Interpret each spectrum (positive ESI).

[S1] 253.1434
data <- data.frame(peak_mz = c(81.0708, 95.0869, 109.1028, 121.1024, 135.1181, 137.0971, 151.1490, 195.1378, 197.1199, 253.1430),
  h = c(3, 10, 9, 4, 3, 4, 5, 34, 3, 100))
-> Ion C14H21O4+, likely [M+H]+ of C14H20O4; structure open. This scan alone may not settle the call. Retention 4.3 min.
Possible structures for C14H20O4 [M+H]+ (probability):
  ethyl 7-(3,5-dioxocyclopenten-1-yl)heptanoate, CCOC(=O)CCCCCCC1=CC(=O)CC1=O: 7%
  CCOC(=O)CCCCCCC1C(=O)C=CC1=O (in silico): 7%
  other: 86%
Assigned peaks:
  253.1430 C14H21O4+ (precursor)
  195.1378 C12H19O2+ (loss of C2H2O2)
  151.1490 C11H19+
  137.0971 C9H13O+
  135.1181 C10H15+
  121.1024 C9H13+
  81.0708 C6H9+

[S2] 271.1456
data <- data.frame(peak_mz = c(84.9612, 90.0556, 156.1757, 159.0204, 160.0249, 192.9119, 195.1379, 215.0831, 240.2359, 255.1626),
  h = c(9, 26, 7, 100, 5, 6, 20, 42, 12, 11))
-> Ion C14H24O3P+, likely [M+H]+ of C14H23O3P; structure open. Retention 4.3 min.
Possible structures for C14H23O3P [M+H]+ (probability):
  dibutyl phenyl phosphite, CCCCOP(OCCCC)Oc1ccccc1: 7%
  dibutoxyphosphorylbenzene, CCCCOP(=O)(OCCCC)c1ccccc1: 7%
  other: 86%
Assigned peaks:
  215.0831 C10H16O3P+ (loss of C4H8)
  159.0204 C6H8O3P+

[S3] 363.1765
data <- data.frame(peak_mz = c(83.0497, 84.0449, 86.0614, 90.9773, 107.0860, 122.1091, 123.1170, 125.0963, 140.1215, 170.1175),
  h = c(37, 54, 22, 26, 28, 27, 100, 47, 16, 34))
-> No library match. Candidate ion formulas, none certain: C15H27N2O8+ (45% of fragment height). Fragments with one fitting formula: 125.0963 C8H13O+, 123.1170 C9H15+, 107.0860 C8H11+, 84.0449 C4H6NO+, 83.0497 C5H7O+. Commonly read as 84.0449 (glutamate or glutamine fragment), though other structures fit. Retention 4.4 min.

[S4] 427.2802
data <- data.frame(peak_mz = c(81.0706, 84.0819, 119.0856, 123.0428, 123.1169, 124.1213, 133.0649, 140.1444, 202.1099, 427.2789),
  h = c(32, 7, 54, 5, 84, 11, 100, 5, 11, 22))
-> Best ion formula, uncertain: C22H39N2O6+. Another ion of the same compound would help confirm this. Retention 4.4 min.
Assigned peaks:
  427.2789 C22H39N2O6+ (precursor)
  202.1099 C12H14N2O+•
  140.1444 C9H18N+
  133.0649 C9H9O+
  123.1169 C9H15+
  119.0856 C9H11+
  84.0819 C5H10N+
  81.0706 C6H9+

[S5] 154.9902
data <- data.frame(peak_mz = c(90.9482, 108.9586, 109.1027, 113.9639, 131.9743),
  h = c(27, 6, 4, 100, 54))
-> Likely iron adduct ion: FeC4H7N2O+. Retention 4.4 min.

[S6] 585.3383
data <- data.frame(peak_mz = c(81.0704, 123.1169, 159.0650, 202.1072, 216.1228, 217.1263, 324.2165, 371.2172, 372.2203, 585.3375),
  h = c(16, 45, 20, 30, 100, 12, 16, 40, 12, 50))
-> Best ion formula, uncertain: C29H49N2O10+. Retention 4.4 min.
Assigned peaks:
  585.3375 C29H49N2O10+ (precursor)
  216.1228 C10H18NO4+
  202.1072 C9H16NO4+
  159.0650 C7H11O4+
  123.1169 C9H15+
  81.0704 C6H9+

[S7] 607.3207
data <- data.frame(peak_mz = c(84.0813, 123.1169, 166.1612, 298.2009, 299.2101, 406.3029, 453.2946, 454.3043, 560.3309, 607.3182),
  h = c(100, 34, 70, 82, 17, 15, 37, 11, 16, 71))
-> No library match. No formula scored well. Fragments with one fitting formula: 123.1169 C9H15+, 84.0813 C5H10N+. Commonly read as 84.0813 (lysine or pipecolate immonium), though other structures fit. Retention 4.4 min.

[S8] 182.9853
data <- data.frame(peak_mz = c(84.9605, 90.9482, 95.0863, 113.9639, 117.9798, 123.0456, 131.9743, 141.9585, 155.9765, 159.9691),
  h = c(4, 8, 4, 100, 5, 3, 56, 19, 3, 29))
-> Likely inorganic or metal-containing ion. Retention 4.4 min.

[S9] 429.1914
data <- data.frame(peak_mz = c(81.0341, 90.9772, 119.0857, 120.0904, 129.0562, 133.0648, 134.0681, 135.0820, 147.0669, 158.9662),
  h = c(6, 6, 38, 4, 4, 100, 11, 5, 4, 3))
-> Best ion formula, uncertain: C24H29O7+. This scan alone may not settle the call. Retention 4.4 min.
Assigned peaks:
  133.0648 C9H9O+
  119.0857 C9H11+
  81.0341 C5H5O+

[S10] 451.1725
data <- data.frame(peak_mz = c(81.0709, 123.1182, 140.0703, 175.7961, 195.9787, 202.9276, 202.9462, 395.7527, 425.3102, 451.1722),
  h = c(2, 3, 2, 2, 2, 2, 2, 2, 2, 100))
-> Best ion formula, uncertain: C24H28NaO7+. This scan alone may not settle the call. Retention 4.4 min.

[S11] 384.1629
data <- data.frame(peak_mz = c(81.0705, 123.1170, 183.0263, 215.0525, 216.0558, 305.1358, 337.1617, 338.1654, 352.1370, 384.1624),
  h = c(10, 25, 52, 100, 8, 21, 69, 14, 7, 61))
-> Ion C16H27NNaO8+, likely [M+Na]+ of C16H27NO8; structure open. Retention 4.4 min.
Assigned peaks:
  384.1624 C16H27NNaO8+ (precursor)
  352.1370 C15H23NNaO7+ (loss of CH4O)
  215.0525 C7H12NaO6+
  183.0263 C6H8NaO5+
  123.1170 C9H15+
  81.0705 C6H9+

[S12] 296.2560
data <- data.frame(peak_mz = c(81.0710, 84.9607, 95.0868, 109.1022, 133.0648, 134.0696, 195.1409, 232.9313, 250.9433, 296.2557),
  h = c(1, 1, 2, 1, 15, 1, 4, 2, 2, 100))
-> Composition C16H35NNaO2+; not identified further. Another ion of the same compound would help confirm this. Retention 4.4 min.

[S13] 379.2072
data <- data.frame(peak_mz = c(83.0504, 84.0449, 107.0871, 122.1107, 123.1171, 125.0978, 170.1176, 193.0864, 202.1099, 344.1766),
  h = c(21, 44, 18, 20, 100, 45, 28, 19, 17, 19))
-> Best ion formula, uncertain: C16H31N2O8+. Another ion of the same compound would help confirm this. Retention 4.4 min.
Assigned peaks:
  202.1099 C12H14N2O+•
  193.0864 C11H13O3+
  170.1176 C9H16NO2+
  123.1171 C9H15+
  84.0449 C4H6NO+

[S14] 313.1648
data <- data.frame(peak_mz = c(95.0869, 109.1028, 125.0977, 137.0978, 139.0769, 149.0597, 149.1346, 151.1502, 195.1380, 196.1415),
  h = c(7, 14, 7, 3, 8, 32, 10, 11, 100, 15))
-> Ion C16H25O6+, likely [M+H]+ of C16H24O6; structure open. Retention 4.4 min.
Possible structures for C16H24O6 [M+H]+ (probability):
  2-[2-[2-(2-methoxyethoxy)ethoxy]ethoxy]ethyl benzoate, COCCOCCOCCOCCOC(=O)c1ccccc1: 30%
  other: 70%
Assigned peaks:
  195.1380 C12H19O2+
  149.0597 C9H9O2+

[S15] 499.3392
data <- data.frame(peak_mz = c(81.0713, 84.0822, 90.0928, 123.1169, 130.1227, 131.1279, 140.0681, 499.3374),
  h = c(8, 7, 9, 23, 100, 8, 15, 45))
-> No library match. No formula scored well. Fragments with one fitting formula: 130.1227 C7H16NO+, 123.1169 C9H15+. Retention 4.4 min.

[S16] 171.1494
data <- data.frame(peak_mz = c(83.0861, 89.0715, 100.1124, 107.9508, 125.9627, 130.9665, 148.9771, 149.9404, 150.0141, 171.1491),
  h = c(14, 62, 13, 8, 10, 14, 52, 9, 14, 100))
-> Best ion formula, uncertain: C9H19N2O+. Retention 4.4 min.

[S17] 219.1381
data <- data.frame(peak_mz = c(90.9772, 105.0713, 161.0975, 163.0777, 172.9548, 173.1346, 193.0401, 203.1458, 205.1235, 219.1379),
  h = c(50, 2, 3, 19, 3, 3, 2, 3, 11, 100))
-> Composition C14H19O2+; not identified further. This scan alone may not settle the call. Retention 4.4 min.

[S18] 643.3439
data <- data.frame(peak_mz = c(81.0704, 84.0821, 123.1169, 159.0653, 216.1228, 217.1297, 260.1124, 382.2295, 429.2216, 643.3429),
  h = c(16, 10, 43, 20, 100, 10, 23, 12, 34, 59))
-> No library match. No formula scored well. Fragments with one fitting formula: 123.1169 C9H15+, 81.0704 C6H9+. Retention 4.5 min.

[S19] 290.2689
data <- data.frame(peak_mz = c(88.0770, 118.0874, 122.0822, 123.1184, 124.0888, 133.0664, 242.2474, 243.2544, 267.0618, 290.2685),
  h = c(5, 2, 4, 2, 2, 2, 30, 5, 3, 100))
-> Best ion formula, uncertain: C16H36NO3+. This scan alone may not settle the call. Retention 4.5 min.

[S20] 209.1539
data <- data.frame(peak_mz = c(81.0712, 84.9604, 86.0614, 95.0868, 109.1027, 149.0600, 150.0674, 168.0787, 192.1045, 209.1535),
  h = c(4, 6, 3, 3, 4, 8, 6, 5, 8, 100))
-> Composition C13H21O2+; not identified further. This scan alone may not settle the call. Retention 4.5 min.

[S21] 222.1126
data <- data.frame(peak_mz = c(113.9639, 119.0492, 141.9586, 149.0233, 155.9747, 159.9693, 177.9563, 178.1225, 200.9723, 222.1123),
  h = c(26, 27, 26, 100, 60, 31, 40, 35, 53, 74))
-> Composition C12H16NO3+; not identified further. This scan alone may not settle the call. Some main peaks are unassigned, so the spectrum may be mixed. Retention 4.5 min.

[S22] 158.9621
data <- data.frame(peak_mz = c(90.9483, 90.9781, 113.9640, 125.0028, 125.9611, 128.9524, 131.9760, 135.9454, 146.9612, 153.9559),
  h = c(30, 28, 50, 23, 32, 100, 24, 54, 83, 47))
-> Likely inorganic or metal-containing ion. Retention 4.5 min.

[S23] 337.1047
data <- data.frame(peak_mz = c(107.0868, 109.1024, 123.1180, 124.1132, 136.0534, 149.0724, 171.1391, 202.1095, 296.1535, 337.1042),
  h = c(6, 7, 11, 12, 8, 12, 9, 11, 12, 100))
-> Composition C18H18NaO5+; not identified further. Another ion of the same compound would help confirm this. Retention 4.5 min.

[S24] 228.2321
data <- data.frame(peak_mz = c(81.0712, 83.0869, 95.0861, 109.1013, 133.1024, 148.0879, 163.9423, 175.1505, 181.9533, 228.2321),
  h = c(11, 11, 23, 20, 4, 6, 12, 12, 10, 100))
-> Best ion formula, uncertain: C14H30NO+. Retention 4.5 min.

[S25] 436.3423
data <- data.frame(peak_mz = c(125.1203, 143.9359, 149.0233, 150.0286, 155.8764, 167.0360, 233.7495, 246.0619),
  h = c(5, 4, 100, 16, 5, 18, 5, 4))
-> Composition C26H46NO4+; not identified further. Class: Benzene and substituted derivatives. This scan alone may not settle the call. Retention 4.5 min.
Possible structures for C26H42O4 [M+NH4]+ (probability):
  Dinonyl phthalate, CCCCCCCCCOC(=O)c1ccccc1C(=O)OCCCCCCCCC: 10%
  2-octadecoxycarbonylbenzoic acid, CCCCCCCCCCCCCCCCCCOC(=O)c1ccccc1C(=O)O: 6%
  bis(2-ethylheptyl) benzene-1,2-dicarboxylate, CCCCCC(CC)COC(=O)c1ccccc1C(=O)OCC(CC)CCCCC: 5%
  Octyl decyl phthalate, CCCCCCCCCCOC(=O)c1ccccc1C(=O)OCCCCCCCC: 4%
  2-(16-methylheptadecan-7-yloxycarbonyl)benzoic acid, CCCCCCC(CCCCCCCCC(C)C)OC(=O)c1ccccc1C(=O)O: 4%
  other: 71%
Assigned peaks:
  149.0233 C8H5O3+

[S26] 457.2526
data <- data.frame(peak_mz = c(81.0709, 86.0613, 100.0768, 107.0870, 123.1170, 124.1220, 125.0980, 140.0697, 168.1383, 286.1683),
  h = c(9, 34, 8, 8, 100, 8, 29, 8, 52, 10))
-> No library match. No formula scored well. Fragments with one fitting formula: 168.1383 C10H18NO+, 123.1170 C9H15+. Retention 4.6 min.

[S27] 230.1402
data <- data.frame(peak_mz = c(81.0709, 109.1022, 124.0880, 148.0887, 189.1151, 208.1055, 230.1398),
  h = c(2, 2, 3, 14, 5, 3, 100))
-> Composition C12H16N5+; not identified further. This scan alone may not settle the call. Retention 4.6 min.

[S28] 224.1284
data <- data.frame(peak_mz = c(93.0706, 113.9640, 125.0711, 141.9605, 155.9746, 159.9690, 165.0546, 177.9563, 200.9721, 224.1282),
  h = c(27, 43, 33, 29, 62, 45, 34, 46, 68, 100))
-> Best ion formula, uncertain: C12H18NO3+. The call may need more than this one scan. Some main peaks are unassigned, so the spectrum may be mixed. Retention 4.6 min.

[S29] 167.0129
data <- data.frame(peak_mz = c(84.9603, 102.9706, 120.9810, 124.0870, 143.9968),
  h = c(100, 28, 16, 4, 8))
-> Likely inorganic or metal-containing ion. Retention 4.6 min.

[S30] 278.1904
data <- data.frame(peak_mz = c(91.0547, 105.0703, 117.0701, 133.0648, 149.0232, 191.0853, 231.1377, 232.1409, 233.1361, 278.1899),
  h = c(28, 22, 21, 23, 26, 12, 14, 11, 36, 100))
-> Composition C20H24N+; not identified further. This scan alone may not settle the call. Retention 4.6 min.

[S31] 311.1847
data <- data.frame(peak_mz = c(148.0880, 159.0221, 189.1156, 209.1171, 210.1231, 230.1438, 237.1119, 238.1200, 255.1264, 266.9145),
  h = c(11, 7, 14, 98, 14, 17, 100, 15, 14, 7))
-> Best ion formula, uncertain: C17H27O5+. Retention 4.6 min.
Assigned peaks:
  238.1200 C13H18O4+•
  237.1119 C13H17O4+ (loss of C4H10O)
  209.1171 C12H17O3+
  148.0880 C10H12O+•

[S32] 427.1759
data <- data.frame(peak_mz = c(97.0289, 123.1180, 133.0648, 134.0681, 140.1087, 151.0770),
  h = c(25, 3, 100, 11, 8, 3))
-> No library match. No formula scored well. Fragments with one fitting formula: 133.0648 C9H9O+, 97.0289 C5H5O2+. Retention 4.6 min.

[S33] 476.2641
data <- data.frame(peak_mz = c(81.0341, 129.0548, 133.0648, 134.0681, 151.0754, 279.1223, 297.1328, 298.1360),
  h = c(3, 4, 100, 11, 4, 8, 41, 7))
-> Best ion formula, uncertain: C26H38NO7+. Retention 4.7 min.
Assigned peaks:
  151.0754 C9H11O2+
  133.0648 C9H9O+

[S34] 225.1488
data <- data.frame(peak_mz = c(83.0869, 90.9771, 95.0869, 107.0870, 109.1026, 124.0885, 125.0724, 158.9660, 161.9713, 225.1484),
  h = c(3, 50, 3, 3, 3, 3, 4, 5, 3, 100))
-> Best ion formula, uncertain: C13H21O3+. This scan alone may not settle the call. Retention 4.7 min.

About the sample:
Listed for the study as a whole: Homo sapiens, environmental samples
Instrument: Orbitrap (Q-Exactive)
Study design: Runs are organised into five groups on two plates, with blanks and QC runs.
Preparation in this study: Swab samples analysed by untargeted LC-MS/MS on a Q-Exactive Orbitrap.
Sample: material: swab
